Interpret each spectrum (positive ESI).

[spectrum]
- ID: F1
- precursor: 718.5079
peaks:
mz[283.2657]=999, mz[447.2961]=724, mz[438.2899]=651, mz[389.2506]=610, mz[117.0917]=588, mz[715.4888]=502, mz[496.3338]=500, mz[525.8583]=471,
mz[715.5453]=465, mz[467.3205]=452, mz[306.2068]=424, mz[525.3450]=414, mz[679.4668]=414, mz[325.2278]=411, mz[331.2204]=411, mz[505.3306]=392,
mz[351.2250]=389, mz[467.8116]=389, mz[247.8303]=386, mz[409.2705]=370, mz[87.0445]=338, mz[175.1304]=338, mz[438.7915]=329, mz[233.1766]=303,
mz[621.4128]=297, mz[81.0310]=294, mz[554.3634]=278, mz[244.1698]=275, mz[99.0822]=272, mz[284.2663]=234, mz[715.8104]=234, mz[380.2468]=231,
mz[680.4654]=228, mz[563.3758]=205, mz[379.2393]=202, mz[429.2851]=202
Fragments with one fitting formula: 117.0917 C6H13O2+, 87.0445 C4H7O2+. Formula: undetermined. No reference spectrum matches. RT 648 s.

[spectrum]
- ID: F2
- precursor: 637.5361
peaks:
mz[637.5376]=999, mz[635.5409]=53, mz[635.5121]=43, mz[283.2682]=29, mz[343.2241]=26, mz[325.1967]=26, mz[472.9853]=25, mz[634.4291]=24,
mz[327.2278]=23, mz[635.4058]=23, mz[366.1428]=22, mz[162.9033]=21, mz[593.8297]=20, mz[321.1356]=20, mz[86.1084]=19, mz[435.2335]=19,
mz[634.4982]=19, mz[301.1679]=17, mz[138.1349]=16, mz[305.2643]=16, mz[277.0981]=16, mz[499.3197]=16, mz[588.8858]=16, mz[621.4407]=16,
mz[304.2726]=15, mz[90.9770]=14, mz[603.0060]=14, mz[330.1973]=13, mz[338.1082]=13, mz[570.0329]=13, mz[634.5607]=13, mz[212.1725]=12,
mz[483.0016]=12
Likely inorganic or metal-containing ion. This scan alone may not settle the call. (p = 0.73). RT 645 s.

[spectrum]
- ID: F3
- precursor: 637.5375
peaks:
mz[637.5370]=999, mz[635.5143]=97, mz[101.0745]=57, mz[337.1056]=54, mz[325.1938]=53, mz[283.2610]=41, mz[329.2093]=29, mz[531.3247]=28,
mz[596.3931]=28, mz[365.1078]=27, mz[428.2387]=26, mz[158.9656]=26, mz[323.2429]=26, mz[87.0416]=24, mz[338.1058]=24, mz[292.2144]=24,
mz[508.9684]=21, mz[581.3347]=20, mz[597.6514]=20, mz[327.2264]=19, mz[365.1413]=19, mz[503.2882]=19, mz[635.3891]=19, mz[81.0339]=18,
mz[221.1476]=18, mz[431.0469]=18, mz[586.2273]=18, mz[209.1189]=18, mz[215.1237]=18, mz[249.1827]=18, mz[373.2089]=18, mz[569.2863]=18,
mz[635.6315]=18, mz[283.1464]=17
Likely inorganic or metal-containing ion. This scan alone may not settle the call. (p = 0.77). RT 644 s.

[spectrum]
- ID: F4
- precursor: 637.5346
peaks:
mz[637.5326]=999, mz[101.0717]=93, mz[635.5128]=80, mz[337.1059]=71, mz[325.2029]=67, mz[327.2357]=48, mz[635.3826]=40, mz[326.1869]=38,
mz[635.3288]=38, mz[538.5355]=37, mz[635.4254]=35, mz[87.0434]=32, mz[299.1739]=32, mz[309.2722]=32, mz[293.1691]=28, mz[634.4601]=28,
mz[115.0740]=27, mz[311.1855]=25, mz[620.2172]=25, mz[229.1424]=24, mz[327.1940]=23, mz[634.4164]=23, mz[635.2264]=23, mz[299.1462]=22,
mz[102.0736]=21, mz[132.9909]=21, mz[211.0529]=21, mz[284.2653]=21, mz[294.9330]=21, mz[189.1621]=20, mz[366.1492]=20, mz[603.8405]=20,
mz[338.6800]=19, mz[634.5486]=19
Fragments with one fitting formula: 101.0717 C4H9N2O+, 87.0434 C4H7O2+. Formula: undetermined. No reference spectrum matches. RT 643 s.

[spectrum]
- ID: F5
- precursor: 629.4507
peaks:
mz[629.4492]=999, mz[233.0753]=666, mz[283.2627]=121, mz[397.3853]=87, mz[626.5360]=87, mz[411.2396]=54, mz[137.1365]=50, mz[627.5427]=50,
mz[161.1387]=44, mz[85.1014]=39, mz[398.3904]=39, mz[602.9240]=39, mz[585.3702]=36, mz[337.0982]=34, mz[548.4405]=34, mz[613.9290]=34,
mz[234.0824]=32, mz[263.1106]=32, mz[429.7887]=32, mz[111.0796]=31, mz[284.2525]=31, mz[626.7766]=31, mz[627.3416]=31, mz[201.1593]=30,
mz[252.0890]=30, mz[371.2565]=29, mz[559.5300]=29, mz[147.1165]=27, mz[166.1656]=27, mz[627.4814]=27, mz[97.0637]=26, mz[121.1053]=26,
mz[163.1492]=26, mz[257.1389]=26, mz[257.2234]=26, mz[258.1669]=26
Best ion formula, uncertain: C37H61N2O6+. This scan alone may not settle the call. RT 646 s.

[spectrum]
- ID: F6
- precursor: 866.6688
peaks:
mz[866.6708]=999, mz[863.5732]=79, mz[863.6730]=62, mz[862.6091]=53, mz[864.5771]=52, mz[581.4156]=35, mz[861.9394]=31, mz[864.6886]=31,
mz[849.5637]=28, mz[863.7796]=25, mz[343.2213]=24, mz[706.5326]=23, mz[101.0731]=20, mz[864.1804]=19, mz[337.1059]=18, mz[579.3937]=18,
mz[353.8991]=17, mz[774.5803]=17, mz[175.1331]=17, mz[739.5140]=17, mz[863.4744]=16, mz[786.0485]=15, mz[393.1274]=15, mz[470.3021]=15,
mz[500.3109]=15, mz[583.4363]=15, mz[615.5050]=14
Best ion formula, uncertain: C48H93NNaO10+. Another ion of the same compound would help confirm this. RT 637 s.

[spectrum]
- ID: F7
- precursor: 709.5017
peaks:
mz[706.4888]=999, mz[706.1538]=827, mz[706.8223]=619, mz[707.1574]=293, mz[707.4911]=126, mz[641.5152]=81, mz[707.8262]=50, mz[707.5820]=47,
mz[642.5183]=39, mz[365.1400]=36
Best ion formula, uncertain: C42H70NaO7+. Another ion of the same compound would help confirm this. Much of the strong signal is not assigned to this ion. RT 638 s.

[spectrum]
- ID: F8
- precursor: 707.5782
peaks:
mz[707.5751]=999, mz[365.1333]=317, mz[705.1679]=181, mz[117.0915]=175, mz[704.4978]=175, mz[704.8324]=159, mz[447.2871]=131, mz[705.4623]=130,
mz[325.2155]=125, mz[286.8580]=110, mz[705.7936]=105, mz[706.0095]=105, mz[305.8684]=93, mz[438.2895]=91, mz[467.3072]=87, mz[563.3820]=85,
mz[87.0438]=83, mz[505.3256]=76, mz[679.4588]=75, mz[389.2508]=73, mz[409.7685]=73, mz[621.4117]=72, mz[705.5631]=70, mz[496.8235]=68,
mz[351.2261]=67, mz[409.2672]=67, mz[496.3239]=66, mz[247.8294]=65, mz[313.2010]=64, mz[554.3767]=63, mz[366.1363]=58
Fragments with one fitting formula: 117.0915 C6H13O2+, 87.0438 C4H7O2+. Formula: undetermined. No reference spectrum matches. RT 641 s.

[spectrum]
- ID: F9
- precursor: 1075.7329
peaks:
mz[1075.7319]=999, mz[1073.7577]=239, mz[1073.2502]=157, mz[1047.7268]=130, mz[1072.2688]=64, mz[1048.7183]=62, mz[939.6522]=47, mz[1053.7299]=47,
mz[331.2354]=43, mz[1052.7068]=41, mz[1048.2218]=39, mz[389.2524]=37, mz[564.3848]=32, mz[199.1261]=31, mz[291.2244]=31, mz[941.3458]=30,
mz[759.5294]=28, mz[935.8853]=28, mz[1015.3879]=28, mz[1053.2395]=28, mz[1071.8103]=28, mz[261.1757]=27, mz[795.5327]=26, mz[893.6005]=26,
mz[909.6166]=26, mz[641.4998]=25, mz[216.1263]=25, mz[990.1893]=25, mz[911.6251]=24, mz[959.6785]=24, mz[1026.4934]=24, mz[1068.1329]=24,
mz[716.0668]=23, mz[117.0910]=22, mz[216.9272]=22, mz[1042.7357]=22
Losses from the precursor: HCN to 1048.7183. Fragments with one fitting formula: 117.0910 C6H13O2+. Formula: undetermined. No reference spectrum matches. RT 639 s.

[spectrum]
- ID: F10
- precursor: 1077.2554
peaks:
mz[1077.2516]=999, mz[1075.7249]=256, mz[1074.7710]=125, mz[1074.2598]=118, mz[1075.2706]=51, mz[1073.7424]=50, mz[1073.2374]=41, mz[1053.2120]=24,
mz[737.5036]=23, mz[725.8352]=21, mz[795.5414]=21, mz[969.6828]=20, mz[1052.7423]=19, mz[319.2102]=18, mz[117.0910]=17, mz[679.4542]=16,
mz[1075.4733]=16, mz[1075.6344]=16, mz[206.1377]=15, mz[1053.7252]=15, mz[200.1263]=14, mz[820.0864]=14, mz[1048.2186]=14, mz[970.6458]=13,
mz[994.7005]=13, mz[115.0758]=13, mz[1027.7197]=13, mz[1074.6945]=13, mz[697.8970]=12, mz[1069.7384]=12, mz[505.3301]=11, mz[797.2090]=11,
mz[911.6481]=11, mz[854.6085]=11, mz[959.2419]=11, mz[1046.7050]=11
Fragments with one fitting formula: 117.0910 C6H13O2+, 115.0758 C6H11O2+. Formula: undetermined. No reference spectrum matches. RT 647 s.

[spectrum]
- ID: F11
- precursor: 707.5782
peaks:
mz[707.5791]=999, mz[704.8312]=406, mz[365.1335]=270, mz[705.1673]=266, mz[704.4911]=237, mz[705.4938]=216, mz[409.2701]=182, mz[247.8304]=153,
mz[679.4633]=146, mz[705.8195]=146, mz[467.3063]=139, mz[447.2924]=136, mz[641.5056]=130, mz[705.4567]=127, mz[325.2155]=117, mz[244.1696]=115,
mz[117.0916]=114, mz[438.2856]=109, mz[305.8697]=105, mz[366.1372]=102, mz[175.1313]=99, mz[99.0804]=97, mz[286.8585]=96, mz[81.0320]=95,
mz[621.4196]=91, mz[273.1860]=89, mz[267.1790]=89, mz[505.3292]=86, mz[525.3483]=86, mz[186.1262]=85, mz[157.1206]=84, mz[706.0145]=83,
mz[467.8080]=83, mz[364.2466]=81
Fragments with one fitting formula: 117.0916 C6H13O2+, 99.0804 C6H11O+. Formula: undetermined. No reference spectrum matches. RT 640 s.

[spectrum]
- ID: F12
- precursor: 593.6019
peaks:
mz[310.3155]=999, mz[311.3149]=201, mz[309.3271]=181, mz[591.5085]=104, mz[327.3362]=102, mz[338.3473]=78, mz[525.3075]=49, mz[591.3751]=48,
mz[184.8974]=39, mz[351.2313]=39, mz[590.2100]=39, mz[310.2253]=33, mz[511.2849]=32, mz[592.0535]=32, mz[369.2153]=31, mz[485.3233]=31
Best ion formula, uncertain: C38H77N2O2+. This scan alone may not settle the call. Much of the strong signal is not assigned to this ion. RT 651 s.

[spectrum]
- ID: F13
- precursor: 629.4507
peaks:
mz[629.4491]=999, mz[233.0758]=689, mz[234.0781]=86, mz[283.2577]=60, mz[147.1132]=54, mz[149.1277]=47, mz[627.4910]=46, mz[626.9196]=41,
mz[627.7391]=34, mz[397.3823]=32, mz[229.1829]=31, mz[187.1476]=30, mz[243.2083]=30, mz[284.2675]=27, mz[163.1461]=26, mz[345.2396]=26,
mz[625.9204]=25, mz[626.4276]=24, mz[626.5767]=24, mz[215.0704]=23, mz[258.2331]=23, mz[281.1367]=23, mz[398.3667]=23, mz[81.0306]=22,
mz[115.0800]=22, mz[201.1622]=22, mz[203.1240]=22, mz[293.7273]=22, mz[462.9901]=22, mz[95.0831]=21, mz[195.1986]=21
Best ion formula, uncertain: C37H61N2O6+. This scan alone may not settle the call. (p = 0.72). RT 645 s.
Peak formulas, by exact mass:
- m/z 147.1132 C6H15N2O2+
- m/z 149.1277 C6H17N2O2+
- m/z 187.1476 C14H19+
- m/z 233.0758 C8H13N2O6+
- m/z 397.3823 C29H49+
- m/z 629.4491 C37H61N2O6+ (precursor)

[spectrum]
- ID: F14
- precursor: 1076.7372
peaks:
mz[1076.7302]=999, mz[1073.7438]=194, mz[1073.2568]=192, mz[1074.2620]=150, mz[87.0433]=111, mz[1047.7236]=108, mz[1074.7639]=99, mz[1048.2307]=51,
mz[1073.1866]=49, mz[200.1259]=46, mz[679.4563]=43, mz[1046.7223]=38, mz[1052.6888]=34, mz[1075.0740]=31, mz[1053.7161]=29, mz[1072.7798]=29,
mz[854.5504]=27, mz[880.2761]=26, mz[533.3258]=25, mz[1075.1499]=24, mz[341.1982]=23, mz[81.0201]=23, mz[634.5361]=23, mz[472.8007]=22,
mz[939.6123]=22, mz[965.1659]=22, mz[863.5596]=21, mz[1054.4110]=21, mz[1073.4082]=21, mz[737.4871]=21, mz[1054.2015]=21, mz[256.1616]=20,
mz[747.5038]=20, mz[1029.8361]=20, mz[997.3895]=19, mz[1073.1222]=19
Losses from the precursor: CH2O to 1046.7223. Fragments with one fitting formula: 87.0433 C4H7O2+. Formula: undetermined. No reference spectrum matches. RT 642 s.

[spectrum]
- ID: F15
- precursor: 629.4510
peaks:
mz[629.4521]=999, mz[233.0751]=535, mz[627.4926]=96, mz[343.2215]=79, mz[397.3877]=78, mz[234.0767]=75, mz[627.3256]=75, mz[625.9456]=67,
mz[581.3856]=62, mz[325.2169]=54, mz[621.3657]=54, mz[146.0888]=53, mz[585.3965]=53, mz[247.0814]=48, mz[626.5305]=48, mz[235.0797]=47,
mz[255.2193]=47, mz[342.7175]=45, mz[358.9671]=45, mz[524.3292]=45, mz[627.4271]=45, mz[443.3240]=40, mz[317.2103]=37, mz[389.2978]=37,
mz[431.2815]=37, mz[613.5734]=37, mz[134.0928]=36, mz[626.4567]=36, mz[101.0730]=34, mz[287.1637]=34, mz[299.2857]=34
Best ion formula, uncertain: C37H61N2O6+. This scan alone may not settle the call. RT 643 s.

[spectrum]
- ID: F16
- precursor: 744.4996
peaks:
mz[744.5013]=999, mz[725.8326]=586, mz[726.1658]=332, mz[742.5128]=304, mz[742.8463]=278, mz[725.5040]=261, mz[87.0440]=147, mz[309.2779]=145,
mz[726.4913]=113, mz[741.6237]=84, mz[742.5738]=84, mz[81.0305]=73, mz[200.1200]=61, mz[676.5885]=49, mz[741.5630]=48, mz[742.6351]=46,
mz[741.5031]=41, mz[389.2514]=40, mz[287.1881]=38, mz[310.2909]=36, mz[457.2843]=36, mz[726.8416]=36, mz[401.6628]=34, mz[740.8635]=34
Losses from the precursor: H2O to 726.4913. Fragments with one fitting formula: 87.0440 C4H7O2+. Formula: undetermined. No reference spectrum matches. RT 655 s.

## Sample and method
Species: Homo sapiens
MS platform: maXis
Run details: material: feces
Data set: Danone fermentation study
Accession: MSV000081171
